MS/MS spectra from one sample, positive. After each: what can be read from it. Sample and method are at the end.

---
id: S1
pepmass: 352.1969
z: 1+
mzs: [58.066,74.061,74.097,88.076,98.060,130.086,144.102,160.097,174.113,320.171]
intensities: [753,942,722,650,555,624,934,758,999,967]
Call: Best ion formula, uncertain: C15H30NO8+. (p = 0.57). Retention 0.7 min.
Structure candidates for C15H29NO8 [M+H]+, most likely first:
COC1COC(OC2C(C)OC(O)C(O)C2N(C)C)C(OC)C1O, p=20%
none of these, p=80%
Peak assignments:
58.066 C3H8N+
74.061 C3H8NO+
74.097 C4H12N+
88.076 C4H10NO+
98.060 C5H8NO+
130.086 C6H12NO2+
144.102 C7H14NO2+
160.097 C7H14NO3+
174.113 C8H16NO3+
320.171 C14H26NO7+ (CH4O lost)

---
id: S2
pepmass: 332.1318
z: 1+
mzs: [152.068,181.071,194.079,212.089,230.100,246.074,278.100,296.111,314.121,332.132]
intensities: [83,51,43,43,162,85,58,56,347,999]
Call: Best ion formula, uncertain: C12H23NNaO8+. (p = 0.68). Retention 0.6 min.
Peak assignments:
152.068 C6H11NNaO2+
181.071 C6H13O6+
194.079 C8H13NNaO3+
212.089 C8H15NNaO4+
230.100 C8H17NNaO5+
314.121 C12H21NNaO7+ (H2O lost)
332.132 C12H23NNaO8+ (precursor)

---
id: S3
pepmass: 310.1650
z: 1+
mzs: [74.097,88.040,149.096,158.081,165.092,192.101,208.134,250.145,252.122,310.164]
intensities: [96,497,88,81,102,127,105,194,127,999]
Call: Mass differences fit C2H4O2 to 250.145. Formula candidates: C16H24NO5+ 0.69. If C16H24NO5+: peaks explained: 250.145 C14H20NO3+, 208.134 C12H18NO2+, 165.092 C10H13O2+, 158.081 C7H12NO3+, 149.096 C10H13O+, 88.040 C3H6NO2+, 74.097 C4H12N+. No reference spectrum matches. Retention 0.7 min.

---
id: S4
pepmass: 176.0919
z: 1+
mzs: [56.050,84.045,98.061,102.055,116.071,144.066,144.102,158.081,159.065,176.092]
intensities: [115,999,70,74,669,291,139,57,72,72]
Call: [M+H]+ of C7H13NO4; best candidate, uncertain: dimethyl 2-aminopentanedioate, COC(=O)CCC(N)C(=O)OC. Class: Carboxylic acids and derivatives. (p = 0.69). Retention 0.8 min.
Structure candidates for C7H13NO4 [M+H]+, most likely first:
dimethyl 2-aminopentanedioate, COC(=O)CCC(N)C(=O)OC, p=69%
none of these, p=31%
Peak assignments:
56.050 C3H6N+
84.045 C4H6NO+ (C3H8O3 lost)
98.061 C5H8NO+ (C2H6O3 lost)
102.055 C4H8NO2+ (C3H6O2 lost)
116.071 C5H10NO2+ (C2H4O2 lost)
144.066 C6H10NO3+ (CH4O lost)
158.081 C7H12NO3+ (H2O lost)
159.065 C7H11O4+ (NH3 lost)
176.092 C7H14NO4+ (precursor)

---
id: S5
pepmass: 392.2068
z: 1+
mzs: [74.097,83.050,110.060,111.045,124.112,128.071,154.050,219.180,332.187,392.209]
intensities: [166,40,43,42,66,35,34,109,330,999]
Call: Best ion formula, uncertain: C21H30NO6+. (p = 0.69). Retention 2.1 min.
Peak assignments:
74.097 C4H12N+
83.050 C5H7O+
110.060 C6H8NO+
111.045 C6H7O2+
124.112 C8H14N+
128.071 C6H10NO2+
154.050 C7H8NO3+
332.187 C19H26NO4+ (C2H4O2 lost)
392.209 C21H30NO6+ (precursor)

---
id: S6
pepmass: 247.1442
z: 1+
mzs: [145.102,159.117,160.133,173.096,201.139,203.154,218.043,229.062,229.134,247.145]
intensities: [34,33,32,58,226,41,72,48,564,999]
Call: The ion is C14H19N2O2+. This scan alone may not settle the call. (p = 0.97). Retention 2.2 min.
Peak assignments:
145.102 C11H13+
159.117 C12H15+ (C2H4N2O2 lost)
173.096 C12H13O+ (C2H6N2O lost)
201.139 C13H17N2+ (CH2O2 lost)
203.154 C13H19N2+ (CO2 lost)
229.134 C14H17N2O+ (H2O lost)
247.145 C14H19N2O2+ (precursor)

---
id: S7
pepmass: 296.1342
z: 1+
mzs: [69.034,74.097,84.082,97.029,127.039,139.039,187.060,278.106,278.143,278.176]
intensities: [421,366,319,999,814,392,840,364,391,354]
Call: Best ion formula, uncertain: C11H22NO8+. (p = 0.57). Retention 1.7 min.
Structure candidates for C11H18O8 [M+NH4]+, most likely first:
COC1C(O)C(CO)OC(OC(C)=O)C1OC(C)=O, p=9%
COC1OC(CO)C(O)C(OC(C)=O)C1OC(C)=O, p=7%
methyl 4,6-di-O-acetyl-galactoside, COC1OC(COC(C)=O)C(OC(C)=O)C(O)C1O, p=6%
COC1OC(COC(C)=O)C(O)C2(O)C(O)COC12, p=6%
COC1C(COC(C)=O)OC(O)C(OC(C)=O)C1O, p=5%
none of these, p=67%
Peak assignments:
69.034 C4H5O+
74.097 C4H12N+
84.082 C5H10N+
97.029 C5H5O2+
127.039 C6H7O3+
139.039 C7H7O3+
187.060 C8H11O5+

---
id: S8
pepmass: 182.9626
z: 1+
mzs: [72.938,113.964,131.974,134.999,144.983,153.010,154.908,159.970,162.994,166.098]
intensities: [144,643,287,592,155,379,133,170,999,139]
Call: No confident formula. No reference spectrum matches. Retention 0.5 min.

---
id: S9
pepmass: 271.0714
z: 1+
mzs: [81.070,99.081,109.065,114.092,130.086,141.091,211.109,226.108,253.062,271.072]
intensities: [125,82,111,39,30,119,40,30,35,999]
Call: Best ion formula, uncertain: C14H11N2O4+. This ion alone may not settle the call. Retention 2.0 min.

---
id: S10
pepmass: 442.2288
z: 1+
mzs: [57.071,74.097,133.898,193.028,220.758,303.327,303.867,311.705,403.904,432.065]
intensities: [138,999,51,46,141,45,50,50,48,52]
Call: Fragments with one fitting formula: 74.097 C4H12N+. Formula candidates: C18H36NO11+ 0.09. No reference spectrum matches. Retention 1.3 min.

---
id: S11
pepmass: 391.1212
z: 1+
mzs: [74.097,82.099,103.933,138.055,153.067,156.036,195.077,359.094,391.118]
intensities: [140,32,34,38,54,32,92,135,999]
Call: Fragments with one fitting formula: 138.055 C7H8NO2+, 74.097 C4H12N+. No confident formula. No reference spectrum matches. Retention 1.3 min.

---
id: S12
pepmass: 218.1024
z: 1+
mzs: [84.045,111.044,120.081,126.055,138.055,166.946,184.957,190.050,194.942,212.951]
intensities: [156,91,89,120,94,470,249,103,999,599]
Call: The ion is C9H16NO5+. Much of the strong signal is not assigned to this ion. Retention 1.8 min.

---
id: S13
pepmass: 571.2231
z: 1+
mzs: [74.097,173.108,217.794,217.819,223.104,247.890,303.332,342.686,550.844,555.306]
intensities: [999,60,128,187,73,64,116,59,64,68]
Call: Fragments with one fitting formula: 173.108 C11H13N2+, 74.097 C4H12N+. Formula candidates: C36H31N2O5+ 0.13. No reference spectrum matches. Retention 0.7 min.

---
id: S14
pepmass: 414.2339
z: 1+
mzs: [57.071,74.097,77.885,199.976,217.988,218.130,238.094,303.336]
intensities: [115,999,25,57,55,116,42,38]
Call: Fragments with one fitting formula: 74.097 C4H12N+, 57.071 C4H9+. Formula candidates: C17H36NO10+ 0.33. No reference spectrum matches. Retention 0.9 min.

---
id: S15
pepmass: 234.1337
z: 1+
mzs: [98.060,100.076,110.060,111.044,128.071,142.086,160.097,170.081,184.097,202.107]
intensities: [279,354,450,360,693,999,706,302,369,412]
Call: Tentatively N-(4-hydroxy-5,6-dimethoxy-2-methyloxan-3-yl)acetamide, COC1OC(C)C(NC(C)=O)C(O)C1OC or a related isomer (C10H19NO5, [M+H]+). Class: Organooxygen compounds. (p = 0.50). Retention 1.4 min.
Peak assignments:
98.060 C5H8NO+
100.076 C5H10NO+
110.060 C6H8NO+
111.044 C6H7O2+
128.071 C6H10NO2+
142.086 C7H12NO2+ (C3H8O3 lost)
160.097 C7H14NO3+ (C3H6O2 lost)
170.081 C8H12NO3+ (C2H8O2 lost)
184.097 C9H14NO3+ (CH6O2 lost)
202.107 C9H16NO4+ (CH4O lost)

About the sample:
Source given for the study: environmental samples
Instrument: Q Exactive HF
Preparation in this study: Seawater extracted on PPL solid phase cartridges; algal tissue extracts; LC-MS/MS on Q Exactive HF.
Material: seawater dissolved organic matter
Setting: kelp forest site 1
Water position: Mid_water
Extract: PPL solid phase extraction
Title: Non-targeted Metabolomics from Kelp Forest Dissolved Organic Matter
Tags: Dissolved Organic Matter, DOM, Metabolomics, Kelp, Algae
